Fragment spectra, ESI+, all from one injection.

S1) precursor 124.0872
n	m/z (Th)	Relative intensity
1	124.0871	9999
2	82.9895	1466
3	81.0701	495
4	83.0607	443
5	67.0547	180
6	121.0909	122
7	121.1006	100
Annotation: Ion formula C6H10N3+; adduct and structure open. Eluted at 607 s.

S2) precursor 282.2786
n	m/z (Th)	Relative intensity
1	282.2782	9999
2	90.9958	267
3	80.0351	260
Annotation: Tentative composition C18H36NO+. This scan alone may not settle the call. Eluted at 692 s.

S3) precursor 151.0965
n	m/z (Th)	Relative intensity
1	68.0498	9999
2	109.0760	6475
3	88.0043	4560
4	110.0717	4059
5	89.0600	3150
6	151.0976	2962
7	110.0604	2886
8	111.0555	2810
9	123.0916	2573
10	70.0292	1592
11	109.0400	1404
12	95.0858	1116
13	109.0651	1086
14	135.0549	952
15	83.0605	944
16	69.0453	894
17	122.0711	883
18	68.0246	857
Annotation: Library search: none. Formula: undetermined. Eluted at 702 s.

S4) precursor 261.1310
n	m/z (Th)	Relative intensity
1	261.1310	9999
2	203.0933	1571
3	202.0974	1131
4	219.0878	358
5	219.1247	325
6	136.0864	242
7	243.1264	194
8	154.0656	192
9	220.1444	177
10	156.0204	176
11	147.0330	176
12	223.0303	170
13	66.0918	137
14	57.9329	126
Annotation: Ion formula C10H22NaO6+; adduct and structure open. This ion alone may not settle the call. Eluted at 703 s.

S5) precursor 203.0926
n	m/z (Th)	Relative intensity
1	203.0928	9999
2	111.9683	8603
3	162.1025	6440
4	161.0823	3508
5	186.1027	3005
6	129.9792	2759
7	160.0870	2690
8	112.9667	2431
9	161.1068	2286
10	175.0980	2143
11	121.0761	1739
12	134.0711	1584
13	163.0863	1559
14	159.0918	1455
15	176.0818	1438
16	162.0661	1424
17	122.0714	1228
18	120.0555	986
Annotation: Tentative composition C10H11N4O+. The call may need more than this one scan. Eluted at 705 s.

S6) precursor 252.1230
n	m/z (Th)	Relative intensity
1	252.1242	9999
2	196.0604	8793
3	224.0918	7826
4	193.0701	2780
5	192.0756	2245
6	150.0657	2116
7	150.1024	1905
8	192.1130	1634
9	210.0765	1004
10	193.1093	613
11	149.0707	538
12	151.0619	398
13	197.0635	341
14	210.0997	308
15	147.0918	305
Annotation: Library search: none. Formula: undetermined. Losses from the precursor: C2H4 to 224.0918, C3H6 to 210.0765, C4H8 to 196.0604. Eluted at 705 s.

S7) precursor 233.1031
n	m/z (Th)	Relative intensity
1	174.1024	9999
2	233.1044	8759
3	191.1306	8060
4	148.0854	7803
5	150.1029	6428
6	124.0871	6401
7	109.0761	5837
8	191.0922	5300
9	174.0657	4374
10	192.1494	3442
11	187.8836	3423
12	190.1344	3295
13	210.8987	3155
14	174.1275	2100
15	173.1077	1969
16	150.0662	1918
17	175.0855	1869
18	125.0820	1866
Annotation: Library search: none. Formula: undetermined. Losses from the precursor: C2H2O to 191.0922. Eluted at 707 s.

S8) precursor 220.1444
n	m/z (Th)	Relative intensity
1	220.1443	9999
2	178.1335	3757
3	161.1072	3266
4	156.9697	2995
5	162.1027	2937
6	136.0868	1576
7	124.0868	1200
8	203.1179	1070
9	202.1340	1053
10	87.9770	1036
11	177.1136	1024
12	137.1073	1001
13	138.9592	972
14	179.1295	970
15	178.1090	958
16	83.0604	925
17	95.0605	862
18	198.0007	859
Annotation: Tentative composition C12H18N3O+. This ion alone may not settle the call. Eluted at 708 s.
Peak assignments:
83.0604 = C4H7N2+
95.0605 = C5H7N2+
124.0868 = C6H10N3+ (C6H8O lost)
136.0868 = C7H10N3+ (C5H8O lost)
137.1073 = C8H13N2+ (C4H5NO lost)
161.1072 = C10H13N2+ (C2H5NO lost)
162.1027 = C9H12N3+ (C3H6O lost)
178.1335 = C10H16N3+ (C2H2O lost)
179.1295 = C11H17NO+•
202.1340 = C12H16N3+ (H2O lost)
203.1179 = C12H15N2O+ (NH3 lost)
220.1443 = C12H18N3O+ (precursor)

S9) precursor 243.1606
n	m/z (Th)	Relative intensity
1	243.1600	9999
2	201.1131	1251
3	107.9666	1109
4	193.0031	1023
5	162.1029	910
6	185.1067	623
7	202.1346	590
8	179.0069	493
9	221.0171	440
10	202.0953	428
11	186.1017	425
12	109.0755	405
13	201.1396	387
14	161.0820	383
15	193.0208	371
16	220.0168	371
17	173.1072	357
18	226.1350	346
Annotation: Tentative composition C14H19N4+. Eluted at 708 s.
Peak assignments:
109.0755 = C6H9N2+
161.0820 = C8H9N4+ (C6H10 lost)
162.1029 = C9H12N3+ (C5H7N lost)
173.1072 = C11H13N2+ (C3H6N2 lost)
185.1067 = C12H13N2+ (C2H6N2 lost)
186.1017 = C11H12N3+ (C3H7N lost)
201.1131 = C11H13N4+ (C3H6 lost)
201.1396 = C13H17N2+ (CH2N2 lost)
202.1346 = C12H16N3+ (C2H3N lost)
226.1350 = C14H16N3+ (NH3 lost)
243.1600 = C14H19N4+ (precursor)

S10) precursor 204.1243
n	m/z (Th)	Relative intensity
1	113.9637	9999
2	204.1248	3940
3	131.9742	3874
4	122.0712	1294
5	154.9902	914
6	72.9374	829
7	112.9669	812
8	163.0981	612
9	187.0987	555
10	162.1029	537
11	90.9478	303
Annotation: Tentative composition C10H14N5+. This ion alone may not settle the call. Much of the strong signal is not assigned to this ion. Eluted at 709 s.

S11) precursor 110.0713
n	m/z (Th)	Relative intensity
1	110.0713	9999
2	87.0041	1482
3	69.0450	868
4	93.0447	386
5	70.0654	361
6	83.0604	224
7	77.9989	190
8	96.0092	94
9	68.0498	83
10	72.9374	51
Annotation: Tentative composition C5H8N3+. Eluted at 710 s.
Peak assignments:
68.0498 = C4H6N+ (CH2N2 lost)
69.0450 = C3H5N2+ (C2H3N lost)
70.0654 = C4H8N+ (CN2 lost)
83.0604 = C4H7N2+ (HCN lost)
93.0447 = C5H5N2+ (NH3 lost)
110.0713 = C5H8N3+ (precursor)

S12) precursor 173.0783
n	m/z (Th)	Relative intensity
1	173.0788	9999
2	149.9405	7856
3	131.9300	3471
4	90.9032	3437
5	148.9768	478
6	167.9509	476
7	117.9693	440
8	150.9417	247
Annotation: Reads as inorganic or metal-containing ion. Eluted at 711 s.

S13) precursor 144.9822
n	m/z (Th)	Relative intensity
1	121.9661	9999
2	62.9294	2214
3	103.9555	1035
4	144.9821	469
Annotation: Reads as inorganic or metal-containing ion. Eluted at 712 s.

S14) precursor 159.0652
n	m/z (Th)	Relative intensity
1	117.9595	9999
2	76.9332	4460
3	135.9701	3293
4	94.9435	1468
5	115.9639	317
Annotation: Reads as inorganic or metal-containing ion. Eluted at 713 s.

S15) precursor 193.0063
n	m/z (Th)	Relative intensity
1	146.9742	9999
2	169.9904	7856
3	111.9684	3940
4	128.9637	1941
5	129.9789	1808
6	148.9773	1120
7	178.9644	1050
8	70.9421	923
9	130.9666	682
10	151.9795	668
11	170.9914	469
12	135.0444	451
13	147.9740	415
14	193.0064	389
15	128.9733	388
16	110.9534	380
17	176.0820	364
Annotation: Reads as inorganic or metal-containing ion. Eluted at 714 s.

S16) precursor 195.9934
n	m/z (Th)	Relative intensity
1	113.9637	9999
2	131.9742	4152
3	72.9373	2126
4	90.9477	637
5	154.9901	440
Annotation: Reads as inorganic or metal-containing ion. Eluted at 715 s.

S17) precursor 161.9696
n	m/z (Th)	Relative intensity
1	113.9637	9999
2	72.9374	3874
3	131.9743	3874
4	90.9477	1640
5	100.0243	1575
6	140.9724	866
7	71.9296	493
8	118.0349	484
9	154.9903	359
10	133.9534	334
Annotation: Reads as inorganic or metal-containing ion. Eluted at 715 s.

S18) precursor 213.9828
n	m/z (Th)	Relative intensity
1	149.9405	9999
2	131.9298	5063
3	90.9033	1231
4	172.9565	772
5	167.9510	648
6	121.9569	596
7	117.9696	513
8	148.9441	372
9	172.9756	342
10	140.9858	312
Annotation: Reads as inorganic or metal-containing ion. Eluted at 715 s.

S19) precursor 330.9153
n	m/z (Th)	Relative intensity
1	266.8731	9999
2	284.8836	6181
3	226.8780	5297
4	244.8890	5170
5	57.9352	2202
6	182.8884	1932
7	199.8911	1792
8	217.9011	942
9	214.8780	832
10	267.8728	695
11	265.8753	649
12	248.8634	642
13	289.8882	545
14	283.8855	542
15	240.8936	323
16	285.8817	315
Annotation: Reads as inorganic or metal-containing ion. Eluted at 715 s.

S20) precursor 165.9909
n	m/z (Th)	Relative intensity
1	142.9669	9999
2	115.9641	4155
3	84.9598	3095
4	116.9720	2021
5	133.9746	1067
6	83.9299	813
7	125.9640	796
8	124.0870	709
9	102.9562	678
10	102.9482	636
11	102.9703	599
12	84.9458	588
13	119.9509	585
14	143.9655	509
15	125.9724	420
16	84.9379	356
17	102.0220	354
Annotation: Reads as inorganic or metal-containing ion. Eluted at 716 s.

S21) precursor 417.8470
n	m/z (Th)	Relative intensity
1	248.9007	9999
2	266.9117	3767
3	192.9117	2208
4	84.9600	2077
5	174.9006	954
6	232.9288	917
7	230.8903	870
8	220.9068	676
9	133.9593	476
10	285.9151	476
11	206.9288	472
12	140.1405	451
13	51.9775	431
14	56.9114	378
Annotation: Reads as inorganic or metal-containing ion. Eluted at 720 s.

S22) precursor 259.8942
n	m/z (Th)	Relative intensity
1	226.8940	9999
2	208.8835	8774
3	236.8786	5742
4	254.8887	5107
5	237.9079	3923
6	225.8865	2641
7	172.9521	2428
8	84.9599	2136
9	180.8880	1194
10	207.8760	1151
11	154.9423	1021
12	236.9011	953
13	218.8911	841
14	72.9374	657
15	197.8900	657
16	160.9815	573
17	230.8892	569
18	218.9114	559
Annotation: Reads as inorganic or metal-containing ion. Eluted at 723 s.

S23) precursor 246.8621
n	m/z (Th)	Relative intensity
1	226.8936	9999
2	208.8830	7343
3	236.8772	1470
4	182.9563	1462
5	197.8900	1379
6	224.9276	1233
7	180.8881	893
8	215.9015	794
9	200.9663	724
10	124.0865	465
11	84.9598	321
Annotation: Reads as inorganic or metal-containing ion. Eluted at 725 s.

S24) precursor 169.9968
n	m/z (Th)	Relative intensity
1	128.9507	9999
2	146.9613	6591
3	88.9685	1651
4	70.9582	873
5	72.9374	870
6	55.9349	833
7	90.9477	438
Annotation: Reads as inorganic or metal-containing ion. Eluted at 727 s.

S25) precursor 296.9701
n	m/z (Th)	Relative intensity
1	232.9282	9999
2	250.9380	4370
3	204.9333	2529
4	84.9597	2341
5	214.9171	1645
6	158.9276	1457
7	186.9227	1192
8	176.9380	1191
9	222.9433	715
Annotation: Reads as inorganic or metal-containing ion. Eluted at 728 s.

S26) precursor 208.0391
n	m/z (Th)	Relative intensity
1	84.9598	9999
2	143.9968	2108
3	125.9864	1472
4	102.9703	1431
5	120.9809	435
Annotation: Likely calcium adduct ion: CaC7H10N3O2+. Eluted at 730 s.

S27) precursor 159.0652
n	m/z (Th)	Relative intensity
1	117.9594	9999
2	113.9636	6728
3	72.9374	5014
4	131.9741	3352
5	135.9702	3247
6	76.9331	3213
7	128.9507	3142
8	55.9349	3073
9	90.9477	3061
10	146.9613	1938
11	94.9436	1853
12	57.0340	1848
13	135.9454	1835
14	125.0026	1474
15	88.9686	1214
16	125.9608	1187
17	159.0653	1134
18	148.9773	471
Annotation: Tentative composition C7H11O4+. The call may need more than this one scan. Much of the strong signal is not assigned to this ion. Eluted at 743 s.

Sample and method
Instrument: Q Exactive
Preparation in this study: Sigma standard mixtures with sulfadimethoxine as internal standard; C18 reversed-phase UHPLC on Thermo Q Exactive, LC-MS/MS, 5 µL injection.
Method: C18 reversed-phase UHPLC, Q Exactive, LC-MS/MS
Material: six-compound sulfonamide standard mix (sulfamethizole, sulfachloropyridazine, sulfadimethoxine and others)
Run type: standard
Data set: ONR - Primary - Standards
Repository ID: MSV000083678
